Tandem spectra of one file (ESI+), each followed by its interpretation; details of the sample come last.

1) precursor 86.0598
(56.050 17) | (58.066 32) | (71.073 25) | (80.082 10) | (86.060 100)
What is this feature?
Likely formula C4H7NO ([M+H]+, ion C4H8NO+). (p = 0.87) The spectrum may be mixed. Elutes at 1509 s. CE 53.
Annotated peaks: m/z 56.050 C3H6N+; m/z 58.066 C3H8N+; m/z 86.060 precursor
Possible structures for C4H7NO [M+H]+ (probability): 13% 2-Pyrrolidinone, OC1=NCCC1; 4% 1-(aziridin-1-yl)ethanone, CC(=O)N1CC1; 83% none of these

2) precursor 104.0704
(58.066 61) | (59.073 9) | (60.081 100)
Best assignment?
Likely formula C4H9NO2 ([M+H]+, ion C4H10NO2+). (p = 0.74) The spectrum may be mixed. Elutes at 1510 s. CE 53.
Annotated peaks: m/z 58.066 C3H8N+; m/z 60.081 C3H10N+

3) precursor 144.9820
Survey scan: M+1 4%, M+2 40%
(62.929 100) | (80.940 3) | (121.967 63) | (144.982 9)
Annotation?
Reads as inorganic or metal-containing ion. (p = 0.80). Elutes at 1512 s. CE 53.

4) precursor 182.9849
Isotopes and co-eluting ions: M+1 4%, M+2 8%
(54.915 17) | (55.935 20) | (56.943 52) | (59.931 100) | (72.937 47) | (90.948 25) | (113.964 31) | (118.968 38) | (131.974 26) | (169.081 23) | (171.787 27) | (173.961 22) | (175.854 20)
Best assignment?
Reads as inorganic or metal-containing ion. (p = 0.80). Elutes at 1512 s. CE 53.

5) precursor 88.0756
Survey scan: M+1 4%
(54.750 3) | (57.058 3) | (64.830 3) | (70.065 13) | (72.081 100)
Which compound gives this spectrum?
Likely formula C4H9NO ([M+H]+, ion C4H10NO+). Elutes at 1512 s. CE 53.

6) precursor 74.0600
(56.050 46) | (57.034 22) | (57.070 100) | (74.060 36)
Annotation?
Likely formula C3H7NO ([M+H]+, ion C3H8NO+). The spectrum may be mixed. Elutes at 1513 s. CE 53.

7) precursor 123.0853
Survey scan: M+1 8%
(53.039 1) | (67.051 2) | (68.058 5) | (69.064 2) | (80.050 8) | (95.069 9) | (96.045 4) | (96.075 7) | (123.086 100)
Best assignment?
Mass differences fit HCN to 96.075. No confident formula. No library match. Elutes at 1515 s. CE 53.

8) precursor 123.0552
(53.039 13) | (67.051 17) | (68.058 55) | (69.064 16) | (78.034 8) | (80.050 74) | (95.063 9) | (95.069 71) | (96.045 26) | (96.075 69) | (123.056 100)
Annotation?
C6H6N2O, seen as [M+H]+; assigned to Nicotinamide, NC(=O)c1cccnc1. The spectrum may be mixed. Elutes at 1516 s. CE 53.

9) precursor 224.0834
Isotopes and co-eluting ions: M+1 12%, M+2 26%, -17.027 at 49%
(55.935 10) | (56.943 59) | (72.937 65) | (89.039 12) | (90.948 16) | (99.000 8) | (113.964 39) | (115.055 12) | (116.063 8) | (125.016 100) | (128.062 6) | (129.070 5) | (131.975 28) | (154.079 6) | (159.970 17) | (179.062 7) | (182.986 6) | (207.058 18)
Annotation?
The ion is C12H15ClNO+. Some main peaks are unassigned, so the spectrum may be mixed. Elutes at 1516 s. CE 53.

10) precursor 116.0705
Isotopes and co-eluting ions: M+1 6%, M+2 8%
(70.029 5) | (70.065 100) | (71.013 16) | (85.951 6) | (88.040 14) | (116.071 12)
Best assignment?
[M+H]+ of C5H9NO2; best candidate, uncertain: Proline, O=C(O)C1CCCN1. Class: Carboxylic acids and derivatives. (p = 0.59). Elutes at 1516 s. CE 53.
Annotated peaks: m/z 70.029 C3H4NO+; m/z 70.065 C4H8N+; m/z 71.013 C3H3O2+; m/z 88.040 C3H6NO2+; m/z 116.071 precursor
Possible structures for C5H9NO2 [M+H]+ (probability): 59% Proline, O=C(O)C1CCCN1; 41% none of these

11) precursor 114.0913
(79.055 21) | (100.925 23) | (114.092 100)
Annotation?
Best ion formula, uncertain: C6H12NO+. A better scan would help confirm this. The spectrum may be mixed. Elutes at 1516 s. CE 53.

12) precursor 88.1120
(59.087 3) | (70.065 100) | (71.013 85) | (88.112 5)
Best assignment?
The ion is C5H14N+. The spectrum may be mixed. Elutes at 1516 s. CE 53.

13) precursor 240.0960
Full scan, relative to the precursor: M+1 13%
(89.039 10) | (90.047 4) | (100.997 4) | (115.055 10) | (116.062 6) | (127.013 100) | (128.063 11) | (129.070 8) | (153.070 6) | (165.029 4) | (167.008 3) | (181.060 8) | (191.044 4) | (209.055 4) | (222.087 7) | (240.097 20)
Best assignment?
The ion is C13H17ClNO+. What was isolated is the M+2 isotope of that ion. Elutes at 1519 s. CE 53.

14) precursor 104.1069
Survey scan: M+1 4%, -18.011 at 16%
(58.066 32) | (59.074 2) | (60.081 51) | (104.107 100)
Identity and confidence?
[M]+ of C5H14NO; best candidate, uncertain: Choline, C[N+](C)(C)CCO. Class: Organonitrogen compounds. (p = 0.67). Elutes at 1519 s. CE 53.
Annotated peaks: m/z 58.066 C3H8N+; m/z 60.081 C3H10N+; m/z 104.107 precursor
Possible structures for C5H14NO [M]+ (probability): 67% Choline, C[N+](C)(C)CCO; 33% none of these

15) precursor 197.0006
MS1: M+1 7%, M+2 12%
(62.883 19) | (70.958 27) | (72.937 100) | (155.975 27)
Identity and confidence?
Reads as inorganic or metal-containing ion. (p = 0.80). Elutes at 1519 s. CE 53.

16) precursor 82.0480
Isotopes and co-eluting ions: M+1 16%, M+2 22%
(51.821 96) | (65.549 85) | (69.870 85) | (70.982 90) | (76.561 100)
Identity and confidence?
The ion is C4H5N2+. What was isolated is the M+1 isotope of that ion. Elutes at 1519 s. CE 53.

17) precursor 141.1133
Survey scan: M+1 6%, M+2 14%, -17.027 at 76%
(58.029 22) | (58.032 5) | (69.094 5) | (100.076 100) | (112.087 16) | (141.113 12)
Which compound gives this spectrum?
Best ion formula, uncertain: C6H13N4+. Some main peaks are unassigned, so the spectrum may be mixed. Elutes at 1519 s. CE 53.

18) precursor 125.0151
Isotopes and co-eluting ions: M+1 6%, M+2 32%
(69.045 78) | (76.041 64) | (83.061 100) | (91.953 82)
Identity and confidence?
Best ion formula, uncertain: C7H6Cl+. A better scan would help confirm this. Some main peaks are unassigned, so the spectrum may be mixed. Elutes at 1519 s. CE 53.

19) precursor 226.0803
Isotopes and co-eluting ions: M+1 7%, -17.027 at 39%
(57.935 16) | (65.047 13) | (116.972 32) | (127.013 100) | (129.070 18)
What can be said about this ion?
The ion is C12H15ClNO+. What was isolated is the M+2 isotope of that ion. Elutes at 1519 s. CE 53.

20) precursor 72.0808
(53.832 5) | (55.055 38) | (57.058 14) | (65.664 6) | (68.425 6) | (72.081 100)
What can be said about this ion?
Likely formula C4H9N ([M+H]+, ion C4H10N+). A better scan would help confirm this. (p = 0.71). Elutes at 1520 s. CE 53.
Annotated peaks: m/z 55.055 C4H7+; m/z 72.081 precursor
Possible structures for C4H9N [M+H]+ (probability): 24% Pyrrolidine, C1CCNC1; 3% N-methylprop-1-en-2-amine, C=C(C)NC; 73% none of these

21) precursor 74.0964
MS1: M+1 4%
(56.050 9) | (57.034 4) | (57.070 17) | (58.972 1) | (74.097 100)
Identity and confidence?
The ion is C4H12N+. Class: Organonitrogen compounds. (p = 1.00). Elutes at 1522 s. CE 53.
Annotated peaks: m/z 57.070 C4H9+; m/z 74.097 precursor

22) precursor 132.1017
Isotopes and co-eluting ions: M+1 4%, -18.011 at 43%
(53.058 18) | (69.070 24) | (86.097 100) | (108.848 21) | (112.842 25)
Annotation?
Likely formula C6H13NO2 ([M+H]+, ion C6H14NO2+). Class: Carboxylic acids and derivatives. (p = 0.80). Elutes at 1522 s. CE 53.
Annotated peaks: m/z 69.070 C5H9+; m/z 86.097 C5H12N+
Possible structures for C6H13NO2 [M+H]+ (probability): 34% Leucine, CC(C)CC(N)C(=O)O; 8% Norleucine, CCCCC(N)C(=O)O; 4% Isoleucine, CCC(C)C(N)C(=O)O; 54% none of these

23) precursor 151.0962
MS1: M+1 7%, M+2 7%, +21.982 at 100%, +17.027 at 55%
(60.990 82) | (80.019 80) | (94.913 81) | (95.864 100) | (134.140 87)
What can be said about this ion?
Likely formula C6H14O4 ([M+H]+, ion C6H15O4+). Some main peaks are unassigned, so the spectrum may be mixed. Elutes at 1522 s. CE 53.

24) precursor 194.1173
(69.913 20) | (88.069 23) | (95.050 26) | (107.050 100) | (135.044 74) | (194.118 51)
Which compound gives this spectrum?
Mass differences fit C3H9N to 135.044. No confident formula. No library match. Elutes at 1523 s. CE 53.

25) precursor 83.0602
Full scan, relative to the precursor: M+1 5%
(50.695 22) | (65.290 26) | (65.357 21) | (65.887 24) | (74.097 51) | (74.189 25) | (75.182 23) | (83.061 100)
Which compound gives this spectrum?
The ion is C4H7N2+. A better scan would help confirm this. Some main peaks are unassigned, so the spectrum may be mixed. Elutes at 1525 s. CE 53.

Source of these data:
Sample origin: Rattus norvegicus
Mass spectrometer: Thermo Q Exactive Orbitrap
Preparation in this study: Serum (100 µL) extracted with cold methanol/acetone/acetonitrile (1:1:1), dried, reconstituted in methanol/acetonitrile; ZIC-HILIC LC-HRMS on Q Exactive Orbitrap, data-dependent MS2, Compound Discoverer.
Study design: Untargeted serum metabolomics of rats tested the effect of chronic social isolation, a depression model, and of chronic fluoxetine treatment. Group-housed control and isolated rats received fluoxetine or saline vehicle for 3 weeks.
Material: serum
Health: control (group housed)
Time: 3 weeks treatment
Treatment: fluoxetine
Dose: 15 mg/kg/day
Study: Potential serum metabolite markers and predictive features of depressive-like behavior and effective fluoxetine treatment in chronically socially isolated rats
